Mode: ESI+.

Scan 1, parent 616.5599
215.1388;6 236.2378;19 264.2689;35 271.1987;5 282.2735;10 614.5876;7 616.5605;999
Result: A weak lead: Cer 40:4;O2, C40H73NO3, [M+H]+. This scan alone may not settle the call. (p = 0.60). Eluted at 10.6 min.

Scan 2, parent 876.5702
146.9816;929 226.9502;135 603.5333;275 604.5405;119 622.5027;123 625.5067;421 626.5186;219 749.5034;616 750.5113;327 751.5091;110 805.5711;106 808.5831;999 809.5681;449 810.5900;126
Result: Ion formula probably C47H84NNaO10P+. This ion alone may not settle the call. (p = 0.82). Eluted at 10.5 min.

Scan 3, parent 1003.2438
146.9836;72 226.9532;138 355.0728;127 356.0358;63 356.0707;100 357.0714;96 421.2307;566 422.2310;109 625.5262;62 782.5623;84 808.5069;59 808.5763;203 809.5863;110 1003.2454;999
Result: Likely siloxane background ion. This scan alone may not settle the call. (p = 0.93). Eluted at 10.3 min.

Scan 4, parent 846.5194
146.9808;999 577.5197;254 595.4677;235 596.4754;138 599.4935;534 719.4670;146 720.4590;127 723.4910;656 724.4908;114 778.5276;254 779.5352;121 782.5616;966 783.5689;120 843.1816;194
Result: Ion formula probably C45H78NNaO10P+. This ion alone may not settle the call. (p = 0.69). Eluted at 10.2 min.

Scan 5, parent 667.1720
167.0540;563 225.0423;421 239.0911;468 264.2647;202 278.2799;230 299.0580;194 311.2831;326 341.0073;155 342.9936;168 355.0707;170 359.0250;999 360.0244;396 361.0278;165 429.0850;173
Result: Likely siloxane background ion. (p = 0.95). Eluted at 10.4 min.

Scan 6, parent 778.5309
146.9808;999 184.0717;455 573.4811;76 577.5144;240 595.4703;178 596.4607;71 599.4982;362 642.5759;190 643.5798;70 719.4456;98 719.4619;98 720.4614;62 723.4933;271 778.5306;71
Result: Peaks explained: 720.4614 C38H68NNaO8P+, 719.4619 C39H69NaO8P+, 642.5759 C40H77NNaO3+, 146.9808 C2H5NaO4P+. Ion formula probably C42H78NNaO8P+. (p = 0.59). Eluted at 10.6 min.

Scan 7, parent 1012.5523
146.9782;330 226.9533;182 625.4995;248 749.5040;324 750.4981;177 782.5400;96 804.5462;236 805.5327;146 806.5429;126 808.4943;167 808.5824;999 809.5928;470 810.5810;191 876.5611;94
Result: C53H84NNaO14P+; most likely C53H84NO14P as [M+Na]+. No structure assigned. This scan alone may not settle the call. (p = 0.82). Eluted at 10.5 min.
Ranked candidates for C53H84NO14P [M+Na]+: Ridaforolimus, COC1CC2CCC(C)C(O)(O2)C(=O)C(=O)N2CCCCC2C(=O)OC(C(C)CC2CCC(OP(C)(C)=O)C(OC)C2)CC(=O)C(C)C=C(C)C(O)C(OC)C(=O)C(C)CC(C)C=CC=CC=C1C: 0.38; COC1CC2CCC(C)C(O)(O2)C(=O)C(=O)N2CCCCC2C(=O)OC(C(C)CC2CCC(OP(C)(C)=O)C(OC)C2)CC(=O)C(C)=CC(C)C(O)C(OC)C(=O)C(C)CC(C)C=CC=CC=C1C: 0.07; COC1CC2CCC(C)C(O)(O2)C(=O)C(=O)N2CCCCC2C(=O)OC(CCCC2CCC(OP(C)(C)=O)C(OC)C2)CC(=O)C(C)C=C(C)C(O)C(OC)C(=O)C(C)CC(C)C=CC=CC=C1C: 0.05; COC1CC2CCC(C)C(O)(O2)C(=O)C(=O)N2CCCCC2C(=O)OC(C(C)CCOC2CCC(OP(C)(C)=O)CC2)CC(=O)C(C)C=C(C)C(O)C(OC)C(=O)C(C)CC(C)C=CC=CC=C1C: 0.04; COC1CC2CCC(C)C(O)(O2)C(=O)C(=O)N2CCCCC2C(=O)OC(C(C)CC2CCC(OC)C(OP(C)(C)=O)C2)CC(=O)C(C)C=C(C)C(O)C(OC)C(=O)C(C)CC(C)C=CC=CC=C1C: 0.03; none of these: 0.43

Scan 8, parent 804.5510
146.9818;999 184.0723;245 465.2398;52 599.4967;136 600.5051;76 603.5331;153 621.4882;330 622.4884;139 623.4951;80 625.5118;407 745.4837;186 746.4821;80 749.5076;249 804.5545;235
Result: Ion formula probably C46H79NO8P+. This scan alone may not settle the call. (p = 0.55). Eluted at 10.6 min.

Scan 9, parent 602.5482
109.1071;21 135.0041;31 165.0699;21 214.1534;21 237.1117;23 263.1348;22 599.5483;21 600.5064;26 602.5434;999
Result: Ion formula probably C37H73NNaO3+. This ion alone may not settle the call. Eluted at 10.3 min.

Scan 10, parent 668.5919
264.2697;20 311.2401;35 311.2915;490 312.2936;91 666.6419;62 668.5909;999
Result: Ion formula probably C44H78NO3+. This scan alone may not settle the call. (p = 0.71). Eluted at 10.7 min.

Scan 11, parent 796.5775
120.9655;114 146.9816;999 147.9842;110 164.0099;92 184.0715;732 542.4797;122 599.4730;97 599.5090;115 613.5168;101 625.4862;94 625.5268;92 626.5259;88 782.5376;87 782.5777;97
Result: Ion formula probably C45H83NO8P+. This scan alone may not settle the call. Eluted at 10.2 min.

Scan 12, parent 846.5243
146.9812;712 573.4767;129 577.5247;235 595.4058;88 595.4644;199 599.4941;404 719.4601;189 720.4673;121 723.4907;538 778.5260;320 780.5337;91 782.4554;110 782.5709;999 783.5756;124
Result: Ion formula probably C45H78NNaO10P+. This ion alone may not settle the call. (p = 0.67). Eluted at 10.5 min.

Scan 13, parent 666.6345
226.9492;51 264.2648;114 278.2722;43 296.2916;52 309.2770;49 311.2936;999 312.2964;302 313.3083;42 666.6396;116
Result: Ion formula probably C42H84NO4+. This scan alone may not settle the call. (p = 0.72). Eluted at 10.5 min.

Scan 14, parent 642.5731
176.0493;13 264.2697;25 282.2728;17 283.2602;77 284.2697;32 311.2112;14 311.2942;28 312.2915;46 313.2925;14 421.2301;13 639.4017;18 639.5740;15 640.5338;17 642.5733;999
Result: Ion formula probably C40H77NNaO3+. This ion alone may not settle the call. (p = 0.66). Eluted at 10.6 min.

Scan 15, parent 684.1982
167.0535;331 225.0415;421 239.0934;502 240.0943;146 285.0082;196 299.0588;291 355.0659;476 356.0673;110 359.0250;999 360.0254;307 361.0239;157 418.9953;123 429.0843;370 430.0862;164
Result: Likely siloxane background ion. (p = 0.95). Eluted at 10.3 min.

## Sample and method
Source given for the study: animalia
Instrument: maXis
Preparation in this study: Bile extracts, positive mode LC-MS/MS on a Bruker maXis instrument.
Sample metadata: material: bile; method: positive mode LC-MS/MS, maXis
Title: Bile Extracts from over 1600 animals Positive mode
